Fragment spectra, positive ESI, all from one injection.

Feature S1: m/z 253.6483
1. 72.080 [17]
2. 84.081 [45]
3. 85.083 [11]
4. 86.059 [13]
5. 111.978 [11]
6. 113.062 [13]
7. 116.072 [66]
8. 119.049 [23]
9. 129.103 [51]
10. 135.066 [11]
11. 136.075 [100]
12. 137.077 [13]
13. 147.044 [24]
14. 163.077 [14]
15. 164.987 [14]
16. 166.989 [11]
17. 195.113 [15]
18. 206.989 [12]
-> Unassigned. Eluted at 1.7 min.

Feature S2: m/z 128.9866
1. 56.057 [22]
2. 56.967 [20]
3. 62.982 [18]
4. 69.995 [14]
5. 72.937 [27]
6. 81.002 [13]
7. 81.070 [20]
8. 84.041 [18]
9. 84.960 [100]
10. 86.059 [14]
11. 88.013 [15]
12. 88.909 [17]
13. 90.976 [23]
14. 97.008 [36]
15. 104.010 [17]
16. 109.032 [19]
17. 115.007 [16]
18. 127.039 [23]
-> No annotation. Eluted at 1.7 min.

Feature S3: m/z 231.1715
1. 70.066 [10] "C4H8N+"
2. 72.080 [100] "C4H10N+"
3. 74.023 [5]
4. 84.960 [31]
5. 86.097 [16] "C5H12N+"
6. 99.934 [5]
7. 112.926 [6]
8. 116.071 [8] "C5H10NO2+"
9. 118.007 [5]
10. 121.077 [5] "C7H9N2+"
11. 124.011 [6]
12. 128.984 [7]
13. 137.997 [6]
14. 138.935 [5]
15. 140.952 [7]
16. 143.998 [5]
17. 147.001 [6]
18. 149.939 [5]
-> C11H23N2O3+; most likely C11H22N2O3 as [M+H]+. No structure assigned. Eluted at 1.7 min.
Ranked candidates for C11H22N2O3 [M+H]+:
- Valylleucine, CC(C)CC(NC(=O)C(N)C(C)C)C(=O)O 14%
- ValylIsoleucine, CCC(C)C(NC(=O)C(N)C(C)C)C(=O)O 4%
- something else 82%

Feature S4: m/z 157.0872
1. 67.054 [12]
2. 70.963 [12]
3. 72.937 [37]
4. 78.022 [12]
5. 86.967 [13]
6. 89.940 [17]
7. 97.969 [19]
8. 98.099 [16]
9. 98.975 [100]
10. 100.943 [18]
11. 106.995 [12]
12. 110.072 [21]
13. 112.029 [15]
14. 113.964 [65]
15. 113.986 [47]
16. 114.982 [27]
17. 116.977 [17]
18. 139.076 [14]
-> Precursor loses C2H7N to 112.029. Small ions: 67.054 C5H7+. Eluted at 1.8 min.

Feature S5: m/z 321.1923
1. 70.066 [78] "C4H8N+"
2. 84.081 [100] "C5H10N+"
3. 86.097 [14] "C5H12N+"
4. 110.072 [70] "C5H8N3+"
5. 120.081 [15] "C8H10N+"
6. 152.950 [15]
7. 157.084 [40]
8. 166.061 [25] "C7H8N3O2+"
9. 172.093 [12]
10. 201.900 [11]
11. 233.141 [12] "C12H17N4O+ loss of C4H8O2"
12. 234.123 [20] "C12H16N3O2+ loss of C4H9NO"
13. 242.055 [12]
14. 248.907 [11]
15. 251.150 [30] "C12H19N4O2+ loss of C4H6O"
16. 263.078 [14]
17. 263.141 [32] "C14H19N2O3+ loss of C2H6N2"
18. 279.145 [14] "C13H19N4O3+ loss of C3H6"
-> Best ion formula, uncertain: C16H25N4O3+. Eluted at 1.8 min.

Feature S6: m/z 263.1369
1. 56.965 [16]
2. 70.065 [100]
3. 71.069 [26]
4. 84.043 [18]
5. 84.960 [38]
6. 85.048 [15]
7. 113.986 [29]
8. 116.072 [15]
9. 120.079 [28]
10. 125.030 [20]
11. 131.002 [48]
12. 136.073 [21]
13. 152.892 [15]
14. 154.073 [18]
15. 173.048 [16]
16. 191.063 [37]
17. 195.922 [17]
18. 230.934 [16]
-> Small ions: 116.072 C5H10NO2+, 70.065 C4H8N+. Eluted at 1.8 min.

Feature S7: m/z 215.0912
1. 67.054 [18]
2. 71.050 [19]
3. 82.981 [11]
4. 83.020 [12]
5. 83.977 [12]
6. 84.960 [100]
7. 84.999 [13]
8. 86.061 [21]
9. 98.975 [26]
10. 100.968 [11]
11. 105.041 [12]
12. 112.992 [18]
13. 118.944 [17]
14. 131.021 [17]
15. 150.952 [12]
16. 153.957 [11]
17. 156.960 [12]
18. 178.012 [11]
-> Small ions: 86.061 C4H8NO+, 71.050 C4H7O+, 67.054 C5H7+. Eluted at 1.8 min.

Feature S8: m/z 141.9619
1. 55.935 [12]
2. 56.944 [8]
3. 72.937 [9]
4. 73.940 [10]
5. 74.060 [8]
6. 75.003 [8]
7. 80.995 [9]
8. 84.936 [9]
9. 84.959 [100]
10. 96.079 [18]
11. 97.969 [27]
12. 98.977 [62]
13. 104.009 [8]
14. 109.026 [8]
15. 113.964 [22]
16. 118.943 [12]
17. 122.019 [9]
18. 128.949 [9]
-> Unassigned. Eluted at 1.9 min.

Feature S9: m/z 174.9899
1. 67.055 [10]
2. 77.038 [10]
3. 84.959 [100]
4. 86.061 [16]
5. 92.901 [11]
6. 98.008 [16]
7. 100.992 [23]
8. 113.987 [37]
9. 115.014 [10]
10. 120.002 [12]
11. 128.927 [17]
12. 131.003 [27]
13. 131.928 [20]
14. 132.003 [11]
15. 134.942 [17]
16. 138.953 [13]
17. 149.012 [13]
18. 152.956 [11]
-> Unknown. Eluted at 1.9 min.

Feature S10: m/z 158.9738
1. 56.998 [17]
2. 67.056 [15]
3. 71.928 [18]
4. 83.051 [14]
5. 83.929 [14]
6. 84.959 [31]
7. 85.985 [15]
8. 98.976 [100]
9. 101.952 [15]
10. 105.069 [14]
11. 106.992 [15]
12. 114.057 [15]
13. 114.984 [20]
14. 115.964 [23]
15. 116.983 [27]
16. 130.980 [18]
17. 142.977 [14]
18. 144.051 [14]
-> Precursor loses CO to 130.980, CO2 to 114.984. Eluted at 1.9 min.

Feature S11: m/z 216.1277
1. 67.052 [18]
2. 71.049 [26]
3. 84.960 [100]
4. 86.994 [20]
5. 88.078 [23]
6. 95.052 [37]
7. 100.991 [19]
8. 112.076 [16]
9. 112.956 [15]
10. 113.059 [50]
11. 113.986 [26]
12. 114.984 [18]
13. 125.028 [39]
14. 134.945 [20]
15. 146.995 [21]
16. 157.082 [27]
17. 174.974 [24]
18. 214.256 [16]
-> Unassigned. Eluted at 1.9 min.

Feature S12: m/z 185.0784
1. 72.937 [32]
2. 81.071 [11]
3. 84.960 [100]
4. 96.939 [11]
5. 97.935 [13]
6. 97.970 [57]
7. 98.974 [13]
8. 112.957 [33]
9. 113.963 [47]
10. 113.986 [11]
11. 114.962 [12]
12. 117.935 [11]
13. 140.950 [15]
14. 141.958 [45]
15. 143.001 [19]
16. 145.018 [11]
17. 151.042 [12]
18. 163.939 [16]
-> Best ion formula, uncertain: C7H14NaO4+. The call may need more than this one scan. Some main peaks are unassigned, so the spectrum may be mixed. Eluted at 2.0 min.

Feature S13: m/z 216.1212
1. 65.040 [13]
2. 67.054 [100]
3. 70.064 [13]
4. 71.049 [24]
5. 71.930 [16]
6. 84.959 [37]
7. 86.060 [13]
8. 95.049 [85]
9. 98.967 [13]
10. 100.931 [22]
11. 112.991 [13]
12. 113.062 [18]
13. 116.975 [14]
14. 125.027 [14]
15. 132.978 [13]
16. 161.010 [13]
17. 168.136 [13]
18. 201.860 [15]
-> Precursor loses C6H10O4 to 70.064. Small ions: 86.060 C4H8NO+, 67.054 C5H7+. Eluted at 2.0 min.

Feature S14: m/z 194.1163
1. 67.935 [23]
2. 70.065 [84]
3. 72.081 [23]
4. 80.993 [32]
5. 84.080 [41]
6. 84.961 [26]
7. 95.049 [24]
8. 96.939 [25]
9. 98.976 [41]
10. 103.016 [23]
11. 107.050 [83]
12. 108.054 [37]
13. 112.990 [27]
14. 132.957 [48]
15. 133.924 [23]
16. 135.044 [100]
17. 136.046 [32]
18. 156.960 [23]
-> Best ion formula, uncertain: C11H16NO2+. The call may need more than this one scan. Some main peaks are unassigned, so the spectrum may be mixed. Eluted at 2.0 min.

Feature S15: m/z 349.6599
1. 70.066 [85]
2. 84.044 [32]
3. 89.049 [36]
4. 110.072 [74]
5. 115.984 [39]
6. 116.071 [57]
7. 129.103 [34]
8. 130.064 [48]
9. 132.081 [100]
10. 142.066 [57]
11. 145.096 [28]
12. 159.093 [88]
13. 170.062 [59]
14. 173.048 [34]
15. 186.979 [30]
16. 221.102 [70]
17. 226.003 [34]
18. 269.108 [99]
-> Small ions: 142.066 C10H8N+, 132.081 C9H10N+, 116.071 C5H10NO2+, 70.066 C4H8N+. Eluted at 2.0 min.

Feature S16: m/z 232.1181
1. 65.040 [35] "C5H5+"
2. 67.054 [100] "C5H7+"
3. 71.050 [77] "C4H7O+"
4. 72.081 [14] "C4H10N+"
5. 84.959 [46]
6. 85.053 [16]
7. 85.064 [66] "C5H9O+"
8. 87.043 [56]
9. 95.049 [33] "C6H7O+"
10. 98.981 [13]
11. 102.055 [45] "C4H8NO2+"
12. 113.060 [82] "C6H9O2+"
13. 114.063 [18]
14. 128.072 [24] "C6H10NO2+"
15. 131.001 [16]
16. 131.953 [14]
17. 132.049 [15]
18. 144.994 [13]
-> Best ion formula, uncertain: C10H18NO5+. Eluted at 2.0 min.

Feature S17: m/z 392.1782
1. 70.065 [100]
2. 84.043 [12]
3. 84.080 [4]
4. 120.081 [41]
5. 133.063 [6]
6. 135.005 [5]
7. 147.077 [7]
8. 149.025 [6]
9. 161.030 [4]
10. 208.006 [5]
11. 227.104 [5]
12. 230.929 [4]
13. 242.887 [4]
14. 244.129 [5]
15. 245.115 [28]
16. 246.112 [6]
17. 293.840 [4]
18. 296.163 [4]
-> Small ions: 147.077 C5H11N2O3+, 120.081 C8H10N+, 70.065 C4H8N+. Eluted at 2.0 min.

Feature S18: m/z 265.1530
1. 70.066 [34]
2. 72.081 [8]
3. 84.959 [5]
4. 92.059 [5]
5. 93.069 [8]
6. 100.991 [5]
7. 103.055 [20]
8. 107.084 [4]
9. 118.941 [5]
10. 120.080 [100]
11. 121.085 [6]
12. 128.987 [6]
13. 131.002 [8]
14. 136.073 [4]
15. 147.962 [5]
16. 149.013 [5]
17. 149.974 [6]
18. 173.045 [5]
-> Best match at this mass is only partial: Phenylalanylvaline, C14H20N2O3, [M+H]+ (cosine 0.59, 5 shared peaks). Formula candidates: C14H21N2O3+ (47% of fragment height). Small ions: 72.081 C4H10N+, 70.066 C4H8N+. Eluted at 2.0 min.

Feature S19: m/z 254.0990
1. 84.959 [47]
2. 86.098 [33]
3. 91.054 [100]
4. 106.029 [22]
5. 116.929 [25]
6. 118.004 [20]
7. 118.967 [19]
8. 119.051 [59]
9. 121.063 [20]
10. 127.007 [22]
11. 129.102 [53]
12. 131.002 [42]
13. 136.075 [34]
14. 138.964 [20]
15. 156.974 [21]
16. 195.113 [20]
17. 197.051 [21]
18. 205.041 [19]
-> Best ion formula, uncertain: C10H17NNaO5+. This ion alone may not settle the call. Some main peaks are unassigned, so the spectrum may be mixed. Eluted at 2.0 min.

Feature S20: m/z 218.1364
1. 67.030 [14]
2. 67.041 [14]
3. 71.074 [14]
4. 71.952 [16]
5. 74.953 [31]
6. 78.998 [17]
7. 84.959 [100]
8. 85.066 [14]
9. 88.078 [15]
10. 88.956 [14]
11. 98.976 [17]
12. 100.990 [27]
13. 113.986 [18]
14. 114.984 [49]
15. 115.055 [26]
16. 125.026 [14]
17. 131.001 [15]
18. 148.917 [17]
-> No confident match or formula. Eluted at 2.1 min.

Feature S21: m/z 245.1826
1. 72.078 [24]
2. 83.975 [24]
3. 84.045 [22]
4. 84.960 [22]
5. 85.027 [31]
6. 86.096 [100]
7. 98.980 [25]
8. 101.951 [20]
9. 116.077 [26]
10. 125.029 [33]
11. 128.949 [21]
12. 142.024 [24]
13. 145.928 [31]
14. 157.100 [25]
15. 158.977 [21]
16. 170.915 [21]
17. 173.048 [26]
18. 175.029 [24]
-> No annotation. Eluted at 2.1 min.

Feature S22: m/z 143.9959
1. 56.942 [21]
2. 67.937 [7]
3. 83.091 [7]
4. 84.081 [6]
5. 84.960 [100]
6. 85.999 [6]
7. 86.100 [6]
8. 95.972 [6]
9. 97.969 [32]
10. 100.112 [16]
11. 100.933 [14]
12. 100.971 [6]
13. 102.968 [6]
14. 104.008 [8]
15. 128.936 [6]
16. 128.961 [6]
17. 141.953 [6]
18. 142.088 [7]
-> Unassigned. Eluted at 2.1 min.

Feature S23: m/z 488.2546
1. 82.947 [17]
2. 104.053 [41] "C4H10NS+"
3. 113.059 [28]
4. 114.063 [18]
5. 130.051 [32] "C5H8NO3+"
6. 147.077 [100] "C5H11N2O3+"
7. 183.152 [27]
8. 201.103 [25] "C12H13N2O+"
9. 211.141 [21] "C6H19N4O4+"
10. 213.123 [18]
11. 222.036 [18] "C11H10O3S+•"
12. 229.102 [75]
13. 260.156 [29] "C10H22N5OS+"
14. 292.148 [16] "C15H22N3OS+"
15. 342.188 [31]
16. 343.211 [16]
17. 357.216 [28]
18. 369.063 [16]
-> Best ion formula, uncertain: C21H38N5O6S+. Eluted at 2.2 min.

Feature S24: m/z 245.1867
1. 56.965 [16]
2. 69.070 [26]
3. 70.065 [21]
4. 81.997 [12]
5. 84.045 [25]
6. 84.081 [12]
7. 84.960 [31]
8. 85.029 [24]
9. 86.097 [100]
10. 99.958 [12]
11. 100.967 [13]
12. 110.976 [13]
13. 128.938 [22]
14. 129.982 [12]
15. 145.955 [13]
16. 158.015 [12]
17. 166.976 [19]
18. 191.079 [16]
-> Best ion formula, uncertain: C12H25N2O3+. The call may need more than this one scan. Some main peaks are unassigned, so the spectrum may be mixed. Eluted at 2.2 min.

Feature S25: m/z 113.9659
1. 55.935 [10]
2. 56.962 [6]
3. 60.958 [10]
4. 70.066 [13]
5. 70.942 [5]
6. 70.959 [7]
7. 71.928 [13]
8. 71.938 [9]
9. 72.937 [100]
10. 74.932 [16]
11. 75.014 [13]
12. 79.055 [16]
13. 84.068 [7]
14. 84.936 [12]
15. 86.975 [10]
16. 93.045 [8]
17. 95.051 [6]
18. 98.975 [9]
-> No confident match or formula. Eluted at 2.2 min.

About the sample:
Organism or sample type: Penicillium camemberti
Instrument: impact
Sample metadata: medium: cheese curd agar; treatment: monoculture (no partner); strain: SAM3
Title: Fungi IKproject pooledbiologicalreplicates MS2
Keywords: fungi
Accession: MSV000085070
